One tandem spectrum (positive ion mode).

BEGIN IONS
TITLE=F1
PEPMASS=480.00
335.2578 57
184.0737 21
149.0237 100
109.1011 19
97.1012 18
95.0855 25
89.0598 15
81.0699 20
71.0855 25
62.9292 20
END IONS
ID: Small ions: 109.1011 C8H13+, 97.1012 C7H13+, 95.0855 C7H11+, 89.0598 C4H9O2+, 81.0699 C6H9+, 71.0855 C5H11+. Commonly read as 89.0598 (polyethylene glycol unit), though other structures fit. Retention 29.7 min.

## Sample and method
Species named by the depositors: Water
Preparation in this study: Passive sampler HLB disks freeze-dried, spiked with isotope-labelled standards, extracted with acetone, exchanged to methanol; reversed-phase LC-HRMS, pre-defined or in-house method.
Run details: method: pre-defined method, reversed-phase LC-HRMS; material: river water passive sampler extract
